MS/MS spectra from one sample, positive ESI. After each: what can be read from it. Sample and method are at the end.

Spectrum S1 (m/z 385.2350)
- 123.0417	66 (C5H8NaO2+)
- 123.0804	12 (C8H11O+)
- 137.0573	29 (C6H10NaO2+)
- 193.0835	12 (C9H14NaO3+)
- 197.0785	22 (C8H14NaO4+)
- 237.1098	45 (C11H18NaO4+)
- 255.1207	12
- 311.1462	19
- 317.2078	21
- 385.2347	100 (precursor)
Annotation: C22H34NaO4+; most likely C22H34O4 as [M+Na]+. No structure assigned. RT 10.4 min.

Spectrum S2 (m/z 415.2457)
- 109.1013	17 (C8H13+)
- 115.0866	6
- 119.0855	5 (C9H11+)
- 123.0418	11 (C5H8NaO2+)
- 137.0573	6 (C6H10NaO2+)
- 197.0795	3 (C8H14NaO4+)
- 199.1125	3 (C14H15O+)
- 209.0787	3 (C9H14NaO4+)
- 379.1845	6
- 415.2462	100 (precursor)
Annotation: C23H36NaO5+; most likely C23H36O5 as [M+Na]+. No structure assigned. RT 9.6 min.
Candidates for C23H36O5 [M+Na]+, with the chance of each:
- CC1C(=O)C23C4CC5C(C)(C)CCC(O)C5(C)C2C(O)CC1C3OC(C)(C)O4, p=0.13
- other, p=0.87

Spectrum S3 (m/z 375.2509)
- 95.0858	6 (C7H11+)
- 97.0648	9 (C6H9O+)
- 121.0646	8 (C8H9O+)
- 123.0417	13 (C5H8NaO2+)
- 123.0804	6 (C8H11O+)
- 145.1012	6 (C11H13+)
- 197.0786	7 (C8H14NaO4+)
- 343.2247	99 (C20H32NaO3+ (CH4O lost))
- 357.2402	28 (C21H34NaO3+ (H2O lost))
- 375.2503	100 (precursor)
Annotation: Ion formula probably C21H36NaO4+. RT 10.9 min.

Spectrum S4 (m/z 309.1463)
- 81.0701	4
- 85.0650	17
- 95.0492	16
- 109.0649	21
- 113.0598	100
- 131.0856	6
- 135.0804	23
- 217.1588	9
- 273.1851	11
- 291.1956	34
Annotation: By mass alone: 135.0804 C9H11O+, 131.0856 C10H11+, 113.0598 C6H9O2+, 109.0649 C7H9O+, 95.0492 C6H7O+, 85.0650 C5H9O+. No formula scored well. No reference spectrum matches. RT 9.5 min.

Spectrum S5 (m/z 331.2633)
- 81.0701	36 (C6H9+)
- 91.0543	37 (C7H7+)
- 93.0699	21 (C7H9+)
- 95.0856	34 (C7H11+)
- 105.0700	60 (C8H9+)
- 119.0855	46 (C9H11+)
- 131.0856	35 (C10H11+)
- 133.1012	35 (C10H13+)
- 145.1013	25 (C11H13+)
- 331.2632	100 (precursor)
Annotation: C22H35O2+; most likely C22H34O2 as [M+H]+. No structure assigned. Likely class: Fatty Acyls. RT 10.7 min.

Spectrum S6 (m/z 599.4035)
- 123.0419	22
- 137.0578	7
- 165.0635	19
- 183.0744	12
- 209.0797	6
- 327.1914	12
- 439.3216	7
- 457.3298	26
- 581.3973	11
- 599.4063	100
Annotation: No formula scored well. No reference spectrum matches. RT 10.7 min.

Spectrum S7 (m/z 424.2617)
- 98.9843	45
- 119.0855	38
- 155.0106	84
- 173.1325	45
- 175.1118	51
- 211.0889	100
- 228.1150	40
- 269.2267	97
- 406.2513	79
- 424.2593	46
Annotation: Precursor loses H2O to 406.2513. By mass alone: 173.1325 C13H17+, 119.0855 C9H11+. No formula scored well. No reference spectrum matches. RT 10.2 min.

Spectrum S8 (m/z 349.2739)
- 81.0700	3 (C6H9+)
- 95.0855	4 (C7H11+)
- 107.0855	3 (C8H11+)
- 109.0648	4 (C7H9O+)
- 123.0804	24 (C8H11O+)
- 151.1118	4 (C10H15O+)
- 179.1430	53 (C12H19O+)
- 293.2110	17 (C18H29O3+ (C4H8 lost))
- 331.2631	5 (C22H35O2+ (H2O lost))
- 349.2737	100 (precursor)
Annotation: [M+H]+ of C22H36O3; a weak lead is 12,15-Epoxy-13,14-dimethyleicosa-10,12,14-trienoic acid, CCCCCc1oc(C=CCCCCCCCCC(=O)O)c(C)c1C or something close to it. RT 10.7 min.
Candidates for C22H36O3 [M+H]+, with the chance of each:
- 12,15-Epoxy-13,14-dimethyleicosa-10,12,14-trienoic acid, CCCCCc1oc(C=CCCCCCCCCC(=O)O)c(C)c1C, p=0.33
- other, p=0.67

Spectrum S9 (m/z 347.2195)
- 81.0701	9 (C6H9+)
- 83.0856	9 (C6H11+)
- 95.0856	13 (C7H11+)
- 97.0649	12 (C6H9O+)
- 101.0601	8 (C5H9O2+)
- 107.0854	9 (C8H11+)
- 109.0650	7 (C7H9O+)
- 109.1013	9 (C8H13+)
- 123.0805	11 (C8H11O+)
- 347.2185	100 (precursor)
Annotation: Ion formula probably C19H32NaO4+. This spectrum alone may not be enough to confirm it. RT 10.9 min.

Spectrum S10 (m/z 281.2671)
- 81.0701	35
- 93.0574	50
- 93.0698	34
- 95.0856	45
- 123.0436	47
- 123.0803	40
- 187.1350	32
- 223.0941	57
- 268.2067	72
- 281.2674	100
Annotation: Ion formula probably C18H34NO+. What was isolated is the M+1 isotope of that ion. RT 9.7 min.

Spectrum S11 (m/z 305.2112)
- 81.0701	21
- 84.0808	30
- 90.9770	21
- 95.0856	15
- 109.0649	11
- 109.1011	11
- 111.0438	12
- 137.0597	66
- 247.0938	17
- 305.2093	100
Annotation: By mass alone: 111.0438 C6H7O2+, 109.1011 C8H13+, 109.0649 C7H9O+, 95.0856 C7H11+, 84.0808 C5H10N+, 81.0701 C6H9+. Often a marker: 84.0808 (lysine or pipecolate immonium); isomers are possible. No formula scored well. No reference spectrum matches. RT 9.8 min.

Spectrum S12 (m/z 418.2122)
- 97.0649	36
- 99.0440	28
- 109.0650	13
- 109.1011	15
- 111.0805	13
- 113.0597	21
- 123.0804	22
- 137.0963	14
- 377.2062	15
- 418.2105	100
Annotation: By mass alone: 137.0963 C9H13O+, 123.0804 C8H11O+, 113.0597 C6H9O2+, 111.0805 C7H11O+, 109.1011 C8H13+, 109.0650 C7H9O+, 99.0440 C5H7O2+, 97.0649 C6H9O+. Ranked ion formulas (unconfirmed): C25H28N3O3+ 0.09. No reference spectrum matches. RT 10.8 min.

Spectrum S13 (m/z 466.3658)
- 109.0049	3
- 112.0506	4
- 168.0785	100 (C5H15NO3P+)
- 448.3556	11 (C24H51NO4P+ (H2O lost))
- 466.3659	68 (precursor)
Annotation: Ion formula probably C24H53NO5P+. RT 10.4 min.

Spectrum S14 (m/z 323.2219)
- 93.0700	29 (C7H9+)
- 113.0597	41 (C6H9O2+)
- 123.0806	32 (C8H11O+)
- 135.0808	29 (C9H11O+)
- 165.1276	44 (C11H17O+)
- 235.1305	56
- 265.1047	100
- 287.2009	37 (C19H27O2+ (2 H2O lost))
- 305.2116	57 (C19H29O3+ (H2O lost))
- 323.2206	49 (precursor)
Annotation: Ion formula probably C19H31O4+. RT 10.0 min.

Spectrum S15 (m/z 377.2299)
- 95.0856	7 (C7H11+)
- 99.0441	5 (C5H7O2+)
- 111.0056	5 (C3H4NaO3+)
- 123.0419	6 (C5H8NaO2+)
- 123.0803	5 (C8H11O+)
- 289.2503	43 (C18H34NaO+ (C2O4 lost))
- 315.2656	10
- 319.2248	6 (C18H32NaO3+ (C2H2O2 lost))
- 359.2563	43
- 377.2278	100 (precursor)
Annotation: Ion formula probably C20H34NaO5+. RT 10.4 min.

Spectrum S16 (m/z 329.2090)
- 97.0649	3 (C6H9O+)
- 123.0418	7 (C5H8NaO2+)
- 123.0807	4 (C8H11O+)
- 137.0572	6 (C6H10NaO2+)
- 181.0842	5 (C8H14NaO3+)
- 183.0632	5
- 187.1118	27 (C13H15O+)
- 197.0789	5
- 255.1200	10
- 329.2090	100 (precursor)
Annotation: Ion formula probably C19H30NaO3+. RT 10.8 min.
Candidates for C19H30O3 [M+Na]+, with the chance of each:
- Oxandrolone, CC12COC(=O)CC1CCC1C2CCC2(C)C1CCC2(C)O, p=0.14
- other, p=0.86

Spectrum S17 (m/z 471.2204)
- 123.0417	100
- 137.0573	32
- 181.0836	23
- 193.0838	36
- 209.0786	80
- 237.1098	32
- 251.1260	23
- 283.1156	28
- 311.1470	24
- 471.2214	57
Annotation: Ranked ion formulas (unconfirmed): C21H36NaO10+ 0.30. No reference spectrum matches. RT 11.1 min.

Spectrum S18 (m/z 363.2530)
- 90.9767	100
- 91.0543	72 (C7H7+)
- 95.0855	66 (C7H11+)
- 105.0699	67 (C8H9+)
- 119.0856	88 (C9H11+)
- 147.1168	64 (C11H15+)
- 158.9643	48
- 161.1325	57 (C12H17+)
- 189.1274	52 (C13H17O+)
- 363.2548	51 (precursor)
Annotation: Ion formula probably C22H35O4+. RT 10.0 min.

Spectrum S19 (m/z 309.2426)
- 81.0701	89 (C6H9+)
- 83.0493	69 (C5H7O+)
- 91.0543	89 (C7H7+)
- 93.0699	54 (C7H9+)
- 95.0856	100 (C7H11+)
- 105.0700	52 (C8H9+)
- 109.1013	52 (C8H13+)
- 119.0855	65 (C9H11+)
- 123.0805	55 (C8H11O+)
- 133.1013	61 (C10H13+)
Annotation: Tentatively the lipid MG 16:2 (C19H34O4, [M+H-H2O]+). RT 10.3 min.

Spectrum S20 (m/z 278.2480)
- 79.0545	14 (C6H7+)
- 81.0701	21 (C6H9+)
- 93.0700	15 (C7H9+)
- 95.0856	21 (C7H11+)
- 97.0648	32 (C6H9O+)
- 107.0856	15 (C8H11+)
- 115.0754	40
- 121.1012	17 (C9H13+)
- 260.2370	16 (C18H30N+ (H2O lost))
- 278.2478	100 (precursor)
Annotation: The ion is C18H32NO+. RT 9.5 min.

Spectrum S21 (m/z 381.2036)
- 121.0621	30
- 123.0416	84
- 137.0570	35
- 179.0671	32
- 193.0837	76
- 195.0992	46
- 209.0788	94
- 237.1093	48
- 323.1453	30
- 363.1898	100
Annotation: No formula scored well. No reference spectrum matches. RT 9.6 min.

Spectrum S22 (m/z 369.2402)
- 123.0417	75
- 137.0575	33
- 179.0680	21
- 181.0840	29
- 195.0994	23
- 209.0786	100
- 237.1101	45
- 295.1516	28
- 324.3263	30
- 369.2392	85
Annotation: Ion formula probably C22H34NaO3+. Possibly formed in the source. RT 10.8 min.

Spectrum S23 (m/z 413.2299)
- 81.0702	2 (C6H9+)
- 123.0416	13 (C5H8NaO2+)
- 123.0804	2 (C8H11O+)
- 137.0574	3 (C6H10NaO2+)
- 179.0681	2 (C8H12NaO3+)
- 181.0830	2 (C8H14NaO3+)
- 209.0788	11 (C9H14NaO4+)
- 223.0947	5 (C10H16NaO4+)
- 283.1160	4
- 413.2299	100 (precursor)
Annotation: C23H34NaO5+; most likely C23H34O5 as [M+Na]+. No structure assigned. RT 9.9 min.

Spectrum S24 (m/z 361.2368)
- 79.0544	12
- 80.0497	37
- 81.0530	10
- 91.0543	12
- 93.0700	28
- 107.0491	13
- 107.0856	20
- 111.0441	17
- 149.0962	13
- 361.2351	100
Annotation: By mass alone: 149.0962 C10H13O+, 111.0441 C6H7O2+, 107.0856 C8H11+, 107.0491 C7H7O+, 93.0700 C7H9+, 91.0543 C7H7+, 80.0497 C5H6N+, 79.0544 C6H7+. Often a marker: 91.0543 (benzyl or tropylium); isomers are possible. No formula scored well. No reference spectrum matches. RT 9.9 min.

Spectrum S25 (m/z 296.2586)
- 79.0544	15 (C6H7+)
- 81.0701	28 (C6H9+)
- 82.0653	17 (C5H8N+)
- 86.0601	20 (C4H8NO+)
- 93.0699	15 (C7H9+)
- 95.0855	26 (C7H11+)
- 107.0855	17 (C8H11+)
- 109.1012	17 (C8H13+)
- 121.1012	22 (C9H13+)
- 278.2480	100 (C18H32NO+ (H2O lost))
Annotation: Tentatively the lipid SPB 18:3;O2 (C18H33NO2, [M+H]+). RT 9.4 min.

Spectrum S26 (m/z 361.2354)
- 93.0700	7 (C7H9+)
- 95.0856	8 (C7H11+)
- 105.0336	48 (C7H5O+)
- 105.0699	5 (C8H9+)
- 106.0369	25
- 137.0458	15
- 163.0754	88 (C10H11O2+)
- 164.0789	82
- 343.2247	81 (C20H32NaO3+ (H2O lost))
- 361.2354	100 (precursor)
Annotation: Ion formula probably C20H34NaO4+. RT 10.3 min.

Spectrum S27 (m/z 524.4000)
- 92.0494	1
- 93.0573	1
- 97.0648	1
- 100.1121	9 (C6H14N+)
- 106.0652	1 (C7H8N+)
- 230.1904	28 (C16H24N+)
- 244.2057	2 (C17H26N+)
- 295.2168	11 (C20H27N2+)
- 335.2480	3 (C23H31N2+)
- 524.3999	100 (precursor)
Annotation: Ion formula probably C36H50N3+. Likely class: Pyridines and derivatives. RT 9.4 min.
Candidates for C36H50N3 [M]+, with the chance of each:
- C(=CCc1cccnc1)CCCCCCCC[n+]1cccc(CCCCCCC=CCCc2cccnc2)c1, p=0.12
- other, p=0.88

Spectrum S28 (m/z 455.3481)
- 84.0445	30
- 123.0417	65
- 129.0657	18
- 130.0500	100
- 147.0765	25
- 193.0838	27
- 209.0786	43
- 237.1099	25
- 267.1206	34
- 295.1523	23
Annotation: By mass alone: 147.0765 C5H11N2O3+, 130.0500 C5H8NO3+, 129.0657 C5H9N2O2+, 84.0445 C4H6NO+. Often a marker: 84.0445 (glutamate or glutamine fragment); isomers are possible. No formula scored well. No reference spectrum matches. RT 10.7 min.

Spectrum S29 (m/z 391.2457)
- 81.0702	4 (C6H9+)
- 93.0701	5 (C7H9+)
- 123.0422	5 (C5H8NaO2+)
- 123.0808	3
- 149.0235	81 (C8H5O3+)
- 167.0348	6 (C8H7O4+)
- 327.1818	4
- 373.1845	5
- 373.2359	4 (C21H34NaO4+ (H2O lost))
- 391.2478	100 (precursor)
Annotation: Ion formula probably C21H36NaO5+. RT 9.8 min.

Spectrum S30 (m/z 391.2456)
- 95.0855	5 (C7H11+)
- 109.1013	8 (C8H13+)
- 121.1012	4 (C9H13+)
- 123.0418	7 (C5H8NaO2+)
- 149.0235	18 (C8H5O3+)
- 323.1467	9
- 323.1959	27
- 333.1681	9 (C17H26NaO5+ (C4H10 lost))
- 333.2758	12
- 391.2452	100 (precursor)
Annotation: C21H36NaO5+; most likely C21H36O5 as [M+Na]+. No structure assigned. A better scan would help confirm this. RT 10.9 min.

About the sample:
Species named by the depositors: Coral
MS platform: Q Exactive
Dataset: Coral Organelles
